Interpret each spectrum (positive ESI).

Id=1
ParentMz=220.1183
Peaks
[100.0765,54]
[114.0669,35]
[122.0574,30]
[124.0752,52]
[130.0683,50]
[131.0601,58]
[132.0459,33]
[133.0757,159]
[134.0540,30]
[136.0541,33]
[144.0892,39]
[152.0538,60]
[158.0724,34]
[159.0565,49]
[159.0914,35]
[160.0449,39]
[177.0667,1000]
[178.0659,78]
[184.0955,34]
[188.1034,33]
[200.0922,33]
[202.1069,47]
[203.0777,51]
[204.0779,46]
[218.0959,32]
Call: Ion formula probably C9H18NO5+. A better scan would help confirm this. Some main peaks are unassigned, so the spectrum may be mixed. Retention 30 s.

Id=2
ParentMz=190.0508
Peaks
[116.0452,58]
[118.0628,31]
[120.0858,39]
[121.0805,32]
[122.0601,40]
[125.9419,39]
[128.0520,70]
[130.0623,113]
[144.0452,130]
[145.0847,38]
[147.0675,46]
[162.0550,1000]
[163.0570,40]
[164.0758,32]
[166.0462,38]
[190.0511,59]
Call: C10H8NO3+; most likely C10H7NO3 as [M+H]+. No structure assigned. A better scan would help confirm this. (p = 0.91). Retention 66 s.
Peak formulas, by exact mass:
144.0452 = C9H6NO+
162.0550 = C9H8NO2+
190.0511 = C10H8NO3+ precursor

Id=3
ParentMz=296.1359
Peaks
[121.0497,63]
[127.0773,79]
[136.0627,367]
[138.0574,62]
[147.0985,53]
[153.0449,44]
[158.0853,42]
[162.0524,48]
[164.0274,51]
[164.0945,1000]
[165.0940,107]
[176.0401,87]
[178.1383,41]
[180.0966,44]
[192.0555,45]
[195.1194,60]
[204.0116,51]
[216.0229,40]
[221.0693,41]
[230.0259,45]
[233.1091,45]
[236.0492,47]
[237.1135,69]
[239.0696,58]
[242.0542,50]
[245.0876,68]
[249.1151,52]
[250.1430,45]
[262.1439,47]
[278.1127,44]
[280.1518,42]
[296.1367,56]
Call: [M+H]+ of C12H17N5O4; a weak lead is n6-ethyladenosine, CCNc1ncnc2c1ncn2C1OC(CO)C(O)C1O or something close to it. Likely class: Purine nucleosides. (p = 0.56). Retention 71 s.
Possible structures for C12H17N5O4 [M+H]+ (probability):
n6-ethyladenosine, CCNc1ncnc2c1ncn2C1OC(CO)C(O)C1O: 0.23
N6,N6-Dimethyladenosine, CN(C)c1ncnc2c1ncn2C1OC(CO)C(O)C1O: 0.04
none of these: 0.73
Peak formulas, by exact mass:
136.0627 = C5H6N5+
162.0524 = C4H8N3O4+
180.0966 = C5H14N3O4+
296.1367 = C12H18N5O4+ precursor

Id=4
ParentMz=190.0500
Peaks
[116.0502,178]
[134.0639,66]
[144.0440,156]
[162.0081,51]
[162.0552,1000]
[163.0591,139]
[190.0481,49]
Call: C10H8NO3+; most likely C10H7NO3 as [M+H]+. No structure assigned. A better scan would help confirm this. (p = 0.90). Retention 91 s.
Possible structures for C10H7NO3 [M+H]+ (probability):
Kynurenic acid, O=C(O)c1cc(=O)c2ccccc2[nH]1: 0.25
8-hydroxy-2-quinolinecarboxylic acid, O=C(O)c1ccc2cccc(O)c2n1: 0.07
none of these: 0.68
Peak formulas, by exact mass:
116.0502 = C8H6N+
144.0440 = C9H6NO+
162.0552 = C9H8NO2+
190.0481 = C10H8NO3+ precursor

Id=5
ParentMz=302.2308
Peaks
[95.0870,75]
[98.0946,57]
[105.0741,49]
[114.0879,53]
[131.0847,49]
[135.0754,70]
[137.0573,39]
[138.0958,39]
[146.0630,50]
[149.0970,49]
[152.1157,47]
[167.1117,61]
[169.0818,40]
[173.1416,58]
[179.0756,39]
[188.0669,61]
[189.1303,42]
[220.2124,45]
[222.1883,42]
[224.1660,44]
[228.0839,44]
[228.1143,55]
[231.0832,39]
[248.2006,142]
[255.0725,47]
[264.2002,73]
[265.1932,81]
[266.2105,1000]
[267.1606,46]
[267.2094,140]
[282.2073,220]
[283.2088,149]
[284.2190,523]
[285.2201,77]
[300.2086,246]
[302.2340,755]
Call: Ion formula probably C16H32NO4+. (p = 0.79). Retention 150 s.
Peak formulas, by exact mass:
95.0870 = C7H11+
98.0946 = C6H12N+
131.0847 = C10H11+
149.0970 = C10H13O+
224.1660 = C13H22NO2+
248.2006 = C16H26NO+
266.2105 = C16H28NO2+
284.2190 = C16H30NO3+
302.2340 = C16H32NO4+ precursor

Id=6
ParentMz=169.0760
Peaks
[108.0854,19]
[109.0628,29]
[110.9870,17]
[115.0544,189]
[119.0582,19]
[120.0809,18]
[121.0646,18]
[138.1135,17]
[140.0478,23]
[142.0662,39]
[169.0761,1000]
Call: [M+H]+ of C11H8N2; best candidate, uncertain: Norharman, c1ccc2c(c1)[nH]c1cnccc12. Likely class: Indoles and derivatives. A better scan would help confirm this. (p = 0.58). Retention 154 s.
Possible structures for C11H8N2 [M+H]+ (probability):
Norharman, c1ccc2c(c1)[nH]c1cnccc12: 0.58
Carboline, c1ccc2c(c1)[nH]c1ncccc12: 0.04
none of these: 0.38
Peak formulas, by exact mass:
115.0544 = C9H7+
140.0478 = C10H6N+
142.0662 = C10H8N+
169.0761 = C11H9N2+ precursor

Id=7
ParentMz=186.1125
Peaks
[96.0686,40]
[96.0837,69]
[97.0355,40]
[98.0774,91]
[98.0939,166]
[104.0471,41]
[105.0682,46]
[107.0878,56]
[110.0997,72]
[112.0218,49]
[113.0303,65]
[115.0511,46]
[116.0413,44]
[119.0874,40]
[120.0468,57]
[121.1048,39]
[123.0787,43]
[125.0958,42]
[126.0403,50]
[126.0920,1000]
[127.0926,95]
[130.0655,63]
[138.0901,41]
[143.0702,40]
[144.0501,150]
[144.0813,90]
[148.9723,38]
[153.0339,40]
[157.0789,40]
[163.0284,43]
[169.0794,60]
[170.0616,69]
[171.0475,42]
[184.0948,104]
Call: C9H16NO3+; most likely C9H15NO3 as [M+H]+. No structure assigned. (p = 0.78). Retention 171 s.
Peak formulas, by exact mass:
105.0682 = C8H9+
123.0787 = C8H11O+
125.0958 = C8H13O+
126.0920 = C7H12NO+
138.0901 = C8H12NO+

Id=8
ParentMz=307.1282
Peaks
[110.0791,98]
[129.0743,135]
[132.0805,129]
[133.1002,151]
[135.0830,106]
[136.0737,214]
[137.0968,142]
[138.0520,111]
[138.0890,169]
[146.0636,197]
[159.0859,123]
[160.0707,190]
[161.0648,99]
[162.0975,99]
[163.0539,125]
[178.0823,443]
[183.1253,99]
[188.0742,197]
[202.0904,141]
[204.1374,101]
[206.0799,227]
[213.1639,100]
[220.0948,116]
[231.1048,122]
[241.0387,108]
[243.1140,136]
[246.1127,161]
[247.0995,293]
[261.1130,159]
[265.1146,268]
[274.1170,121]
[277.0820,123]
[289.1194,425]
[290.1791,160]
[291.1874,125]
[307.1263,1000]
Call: Neutral losses: H2O to 289.1194, CH2O2 + H2O to 243.1140. Retention 181 s.

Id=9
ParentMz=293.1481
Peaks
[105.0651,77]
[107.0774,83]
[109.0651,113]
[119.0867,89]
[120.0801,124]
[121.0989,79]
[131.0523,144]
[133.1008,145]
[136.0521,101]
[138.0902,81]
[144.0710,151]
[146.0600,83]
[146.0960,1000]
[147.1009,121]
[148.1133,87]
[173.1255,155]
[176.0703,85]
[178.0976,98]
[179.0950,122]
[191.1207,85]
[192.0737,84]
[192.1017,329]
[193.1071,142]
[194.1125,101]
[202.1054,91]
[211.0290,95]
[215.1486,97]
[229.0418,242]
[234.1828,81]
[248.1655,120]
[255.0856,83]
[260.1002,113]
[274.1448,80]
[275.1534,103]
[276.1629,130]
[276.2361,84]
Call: [M+H]+ of C15H20N2O4; best candidate, uncertain: 2-acetamido-6-benzamidohexanoic acid, CC(=O)NC(CCCCNC(=O)c1ccccc1)C(=O)O. A better scan would help confirm this. (p = 0.65). Retention 187 s.
Possible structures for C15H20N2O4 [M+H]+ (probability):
2-acetamido-6-benzamidohexanoic acid, CC(=O)NC(CCCCNC(=O)c1ccccc1)C(=O)O: 0.65
none of these: 0.35
Peak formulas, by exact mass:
105.0651 = C3H9N2O2+
109.0651 = C7H9O+
119.0867 = C9H11+
120.0801 = C8H10N+
133.1008 = C10H13+
138.0902 = C8H12NO+
146.0600 = C9H8NO+
146.0960 = C10H12N+
148.1133 = C10H14N+
176.0703 = C10H10NO2+
192.1017 = C11H14NO2+
202.1054 = C9H16NO4+

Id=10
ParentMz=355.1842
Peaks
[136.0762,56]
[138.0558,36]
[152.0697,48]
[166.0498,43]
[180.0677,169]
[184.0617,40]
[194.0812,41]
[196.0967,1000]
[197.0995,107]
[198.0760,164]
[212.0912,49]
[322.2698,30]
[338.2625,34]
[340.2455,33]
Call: Candidate ion formulas, none certain: C17H27N2O6+ (67% of fragment height). Retention 201 s.

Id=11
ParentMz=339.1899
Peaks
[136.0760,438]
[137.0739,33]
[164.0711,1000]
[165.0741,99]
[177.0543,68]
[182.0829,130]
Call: Candidate ion formulas, none certain: C17H27N2O5+ (69% of fragment height). Retention 211 s.

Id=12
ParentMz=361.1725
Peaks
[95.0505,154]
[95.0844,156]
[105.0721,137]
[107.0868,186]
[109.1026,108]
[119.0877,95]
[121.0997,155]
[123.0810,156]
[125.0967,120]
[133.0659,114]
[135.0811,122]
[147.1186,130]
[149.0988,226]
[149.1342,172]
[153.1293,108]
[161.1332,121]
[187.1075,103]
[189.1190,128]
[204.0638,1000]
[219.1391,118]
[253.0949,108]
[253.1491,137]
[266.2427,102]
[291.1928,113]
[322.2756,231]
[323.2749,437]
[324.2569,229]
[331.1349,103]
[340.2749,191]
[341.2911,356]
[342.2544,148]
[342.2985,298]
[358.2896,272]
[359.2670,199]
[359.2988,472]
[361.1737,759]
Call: Low-mass fragments fit 109.1026 C8H13+, 107.0868 C8H11+, 95.0505 C6H7O+. Retention 217 s.

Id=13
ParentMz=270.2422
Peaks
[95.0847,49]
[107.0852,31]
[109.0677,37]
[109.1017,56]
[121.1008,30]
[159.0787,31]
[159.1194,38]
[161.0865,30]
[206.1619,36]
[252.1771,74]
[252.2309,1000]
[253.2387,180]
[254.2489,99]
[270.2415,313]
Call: C16H32NO2+; most likely C16H31NO2 as [M+H]+. No structure assigned. (p = 0.73). Retention 223 s.
Peak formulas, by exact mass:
95.0847 = C7H11+
109.1017 = C8H13+
252.2309 = C16H30NO+
270.2415 = C16H32NO2+ precursor

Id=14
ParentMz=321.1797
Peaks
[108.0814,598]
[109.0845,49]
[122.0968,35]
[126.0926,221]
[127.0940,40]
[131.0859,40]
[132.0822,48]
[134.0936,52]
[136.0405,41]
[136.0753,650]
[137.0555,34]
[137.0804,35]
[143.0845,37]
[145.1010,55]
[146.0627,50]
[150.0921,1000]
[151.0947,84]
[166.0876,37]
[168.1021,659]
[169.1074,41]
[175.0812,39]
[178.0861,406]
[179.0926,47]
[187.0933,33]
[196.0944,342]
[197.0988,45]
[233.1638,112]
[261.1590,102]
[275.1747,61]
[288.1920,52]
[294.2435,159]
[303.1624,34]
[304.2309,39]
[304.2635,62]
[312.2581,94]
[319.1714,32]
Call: C17H25N2O4+; most likely C17H24N2O4 as [M+H]+. No structure assigned. (p = 0.87). Retention 229 s.
Peak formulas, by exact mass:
108.0814 = C7H10N+
126.0926 = C7H12NO+
131.0859 = C10H11+
132.0822 = C9H10N+
136.0405 = C7H6NO2+
136.0753 = C8H10NO+
145.1010 = C11H13+
150.0921 = C9H12NO+
168.1021 = C9H14NO2+
178.0861 = C10H12NO2+
196.0944 = C10H14NO3+
233.1638 = C14H21N2O+
261.1590 = C15H21N2O2+
275.1747 = C16H23N2O2+

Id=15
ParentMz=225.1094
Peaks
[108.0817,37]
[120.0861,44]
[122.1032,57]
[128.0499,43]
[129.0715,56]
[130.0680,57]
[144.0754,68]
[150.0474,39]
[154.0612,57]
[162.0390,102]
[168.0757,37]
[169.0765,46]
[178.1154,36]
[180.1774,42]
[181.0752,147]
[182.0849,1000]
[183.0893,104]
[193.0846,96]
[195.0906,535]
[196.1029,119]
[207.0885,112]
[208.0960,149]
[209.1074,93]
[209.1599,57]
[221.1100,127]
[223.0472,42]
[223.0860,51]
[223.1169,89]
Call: Ion formula probably C12H17O4+. A better scan would help confirm this. Some main peaks are unassigned, so the spectrum may be mixed. Retention 230 s.

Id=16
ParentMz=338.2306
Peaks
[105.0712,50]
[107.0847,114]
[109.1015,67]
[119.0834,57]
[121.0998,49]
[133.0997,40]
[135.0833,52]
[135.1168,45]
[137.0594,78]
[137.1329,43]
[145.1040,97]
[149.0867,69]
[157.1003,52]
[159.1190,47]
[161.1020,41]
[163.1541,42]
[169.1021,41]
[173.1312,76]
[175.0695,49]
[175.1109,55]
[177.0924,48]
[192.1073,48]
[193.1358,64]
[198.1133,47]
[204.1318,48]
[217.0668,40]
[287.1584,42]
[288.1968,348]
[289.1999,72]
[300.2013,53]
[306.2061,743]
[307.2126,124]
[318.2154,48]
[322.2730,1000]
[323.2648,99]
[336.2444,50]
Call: Ion formula probably C19H32NO4+. (p = 0.80). Retention 241 s.
Peak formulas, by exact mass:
105.0712 = C8H9+
107.0847 = C8H11+
109.1015 = C8H13+
121.0998 = C9H13+
135.1168 = C10H15+
137.0594 = C8H9O2+
137.1329 = C10H17+
157.1003 = C12H13+
169.1021 = C13H13+
173.1312 = C13H17+
175.1109 = C12H15O+
177.0924 = C11H13O2+
198.1133 = C10H16NO3+
288.1968 = C18H26NO2+
306.2061 = C18H28NO3+

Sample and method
Source given for the study: animalia
MS platform: maXis
Preparation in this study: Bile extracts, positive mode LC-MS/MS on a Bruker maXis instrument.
Material: feces
Method: positive mode LC-MS/MS, maXis
Project: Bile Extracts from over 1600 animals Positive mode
Keywords: Bile Acids, Animals, Bile Salts
